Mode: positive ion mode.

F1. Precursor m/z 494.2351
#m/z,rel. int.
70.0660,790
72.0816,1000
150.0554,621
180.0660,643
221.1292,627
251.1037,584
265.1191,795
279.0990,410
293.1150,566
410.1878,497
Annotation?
Small ions: 72.0816 C4H10N+, 70.0660 C4H8N+. Commonly read as 70.0660 (proline immonium), though other structures fit. Formula: undetermined. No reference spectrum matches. Retention 6.5 min.

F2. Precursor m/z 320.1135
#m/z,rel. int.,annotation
70.0660,1000,C4H8N+
72.0817,60,C4H10N+
86.0972,65,C5H12N+
110.0719,46,
120.0814,115,C8H10N+
144.1026,82,
217.1345,323,
223.1085,157,
302.1055,63,
320.1168,303,C16H18NO6+ precursor
What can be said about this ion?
Tentative composition C16H18NO6+. A better scan would help confirm this. Retention 6.5 min.

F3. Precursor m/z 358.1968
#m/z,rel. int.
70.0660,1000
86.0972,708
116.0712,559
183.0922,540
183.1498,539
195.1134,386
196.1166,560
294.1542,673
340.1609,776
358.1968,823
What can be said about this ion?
Small ions: 116.0712 C5H10NO2+, 86.0972 C5H12N+, 70.0660 C4H8N+. Commonly read as 70.0660 (proline immonium), though other structures fit. Formula: undetermined. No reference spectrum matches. Retention 6.5 min.

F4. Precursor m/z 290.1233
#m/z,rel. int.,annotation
86.0972,116,C5H12N+
100.0764,96,C5H10NO+
126.0555,103,C6H8NO2+
144.1024,960,C7H14NO2+
145.1059,1000,
146.0817,120,C6H12NO3+
166.0505,131,
180.1026,198,C10H14NO2+
198.1128,107,C10H16NO3+
244.1194,348,C11H18NO5+
What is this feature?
Ion C12H20NO7+, likely [M+H]+ of C12H19NO7; structure open. Retention 6.5 min.

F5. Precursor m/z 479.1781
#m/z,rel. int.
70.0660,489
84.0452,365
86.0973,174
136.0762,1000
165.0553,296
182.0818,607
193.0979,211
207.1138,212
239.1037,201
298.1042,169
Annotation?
Small ions: 136.0762 C8H10NO+, 86.0973 C5H12N+, 84.0452 C4H6NO+, 70.0660 C4H8N+. Commonly read as 136.0762 (tyrosine immonium), 86.0973 (leucine or isoleucine immonium), 84.0452 (glutamate or glutamine fragment), though other structures fit. Formula: undetermined. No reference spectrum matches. Retention 6.5 min.

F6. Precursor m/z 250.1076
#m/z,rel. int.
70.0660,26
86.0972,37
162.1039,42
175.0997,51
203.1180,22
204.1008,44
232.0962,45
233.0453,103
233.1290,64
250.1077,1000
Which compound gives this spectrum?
Tentative composition C13H16NO4+. This ion alone may not settle the call. Retention 6.5 min.

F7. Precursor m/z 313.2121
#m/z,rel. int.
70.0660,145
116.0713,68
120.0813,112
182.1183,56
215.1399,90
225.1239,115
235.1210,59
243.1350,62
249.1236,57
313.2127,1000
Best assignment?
Small ions: 120.0813 C8H10N+, 116.0713 C5H10NO2+, 70.0660 C4H8N+. Commonly read as 120.0813 (phenylalanine immonium), 70.0660 (proline immonium), though other structures fit. Candidate ion formulas, none certain: C16H29N2O4+ (score 0.46, explains 71%). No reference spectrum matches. Retention 6.5 min.

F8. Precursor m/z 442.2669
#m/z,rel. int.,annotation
70.0660,1000,C4H8N+
72.0816,507,C4H10N+
86.0973,322,C5H12N+
110.0719,350,C5H8N3+
155.0821,232,C7H11N2O2+
173.0928,507,C7H13N2O3+
177.0553,223,C10H9O3+
197.1293,221,C10H17N2O2+
254.1507,379,C12H20N3O3+
343.1989,244,C15H27N4O5+
Which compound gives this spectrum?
Tentative composition C20H36N5O6+. A better scan would help confirm this. Retention 6.5 min.
Ranked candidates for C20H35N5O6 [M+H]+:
  CC(C)CC(N)C(=O)N1CCCC1C(=O)NCC(=O)NC(C(=O)NCC(=O)O)C(C)C (0.06)
  COC(=O)CNC(=O)C(NC(=O)CNC(=O)C1CCCN1C(=O)C(N)C(C)C)C(C)C (0.03)
  CCC(C)C(NC(=O)CNC(=O)CNC(=O)C1CCCN1C(=O)C(N)C(C)C)C(=O)O (in silico) (0.03)
  none of these (0.88)

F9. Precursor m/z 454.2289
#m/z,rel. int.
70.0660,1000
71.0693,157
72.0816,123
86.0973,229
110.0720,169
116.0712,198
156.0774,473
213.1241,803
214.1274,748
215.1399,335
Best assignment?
Small ions: 156.0774 C6H10N3O2+, 116.0712 C5H10NO2+, 110.0720 C5H8N3+, 86.0973 C5H12N+, 72.0816 C4H10N+, 70.0660 C4H8N+. Commonly read as 110.0720 (histidine immonium), 86.0973 (leucine or isoleucine immonium), 70.0660 (proline immonium), though other structures fit. Formula: undetermined. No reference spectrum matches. Retention 6.5 min.

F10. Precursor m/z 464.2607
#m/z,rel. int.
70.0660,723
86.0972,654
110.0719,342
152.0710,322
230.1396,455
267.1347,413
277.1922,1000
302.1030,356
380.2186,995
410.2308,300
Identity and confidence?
Losses from the precursor: 3 H2O to 410.2308. Small ions: 152.0710 C8H10NO2+, 110.0719 C5H8N3+, 86.0972 C5H12N+, 70.0660 C4H8N+. Commonly read as 110.0719 (histidine immonium), 86.0972 (leucine or isoleucine immonium), 70.0660 (proline immonium), though other structures fit. Formula: undetermined. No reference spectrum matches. Retention 6.5 min.

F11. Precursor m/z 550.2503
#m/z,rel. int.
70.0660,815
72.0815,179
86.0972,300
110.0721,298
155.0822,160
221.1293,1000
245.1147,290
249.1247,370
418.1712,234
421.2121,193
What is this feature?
Small ions: 155.0822 C7H11N2O2+, 110.0721 C5H8N3+, 86.0972 C5H12N+, 72.0815 C4H10N+, 70.0660 C4H8N+. Commonly read as 110.0721 (histidine immonium), 86.0972 (leucine or isoleucine immonium), 70.0660 (proline immonium), though other structures fit. Candidate ion formulas, none certain: C25H36N5O9+ (score 0.08, explains 96%). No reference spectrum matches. Retention 6.5 min.

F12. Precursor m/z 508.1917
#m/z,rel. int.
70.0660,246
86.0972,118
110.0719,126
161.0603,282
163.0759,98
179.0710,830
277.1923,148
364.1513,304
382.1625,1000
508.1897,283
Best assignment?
Small ions: 110.0719 C5H8N3+, 86.0972 C5H12N+, 70.0660 C4H8N+. Commonly read as 70.0660 (proline immonium), though other structures fit. Formula: undetermined. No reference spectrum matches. Retention 6.5 min.

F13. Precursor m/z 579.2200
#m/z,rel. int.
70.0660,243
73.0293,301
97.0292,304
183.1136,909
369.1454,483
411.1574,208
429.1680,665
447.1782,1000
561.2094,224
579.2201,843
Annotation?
Small ions: 97.0292 C5H5O2+, 73.0293 C3H5O2+, 70.0660 C4H8N+. Commonly read as 70.0660 (proline immonium), though other structures fit. Candidate ion formulas, none certain: C27H35N2O12+ (score 0.17, explains 97%). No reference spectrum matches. Retention 6.5 min.

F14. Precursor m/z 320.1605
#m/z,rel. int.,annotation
70.0660,1000,C4H8N+
86.0972,73,C5H12N+
110.0719,46,C5H8N3+
120.0813,135,C8H10N+
144.1024,66,C7H14NO2+
162.0769,74,C6H12NO4+
217.1344,326,C13H17N2O+
223.1086,123,C11H15N2O3+
302.1060,54,
303.1352,75,C16H19N2O4+
Identity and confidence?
Tentatively Pro-Phe-Gly, O=C(O)CNC(=O)C(Cc1ccccc1)NC(=O)C1CCCN1 or a related isomer (C16H21N3O4, [M+H]+). Retention 6.5 min.
Ranked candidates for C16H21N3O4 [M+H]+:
  Pro-Phe-Gly, O=C(O)CNC(=O)C(Cc1ccccc1)NC(=O)C1CCCN1 (0.37)
  none of these (0.63)

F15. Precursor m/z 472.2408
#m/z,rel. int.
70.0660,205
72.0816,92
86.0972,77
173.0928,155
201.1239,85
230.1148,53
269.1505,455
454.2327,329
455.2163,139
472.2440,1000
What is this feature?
Losses from the precursor: NH3 to 455.2163, H2O to 454.2327. Candidate ion formulas, none certain: C20H34N5O8+ (score 0.61, explains 100%). If right, neutral C20H33N5O8, [M+H]+. If C20H34N5O8+: assigned ions: 455.2163 C20H31N4O8+, 454.2327 C20H32N5O7+, 269.1505 C13H21N2O4+, 230.1148 C9H16N3O4+, 201.1239 C9H17N2O3+, 173.0928 C7H13N2O3+, 86.0972 C5H12N+, 72.0816 C4H10N+, 70.0660 C4H8N+. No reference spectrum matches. Retention 6.5 min.

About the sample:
Source given for the study: cereal vinegar sediment (food)
Acquired on: Q Exactive HF-X
Sample: method: positive mode, HSS T3, Q Exactive HF-X; material: cereal vinegar sediment; extract: 80% methanol
Title: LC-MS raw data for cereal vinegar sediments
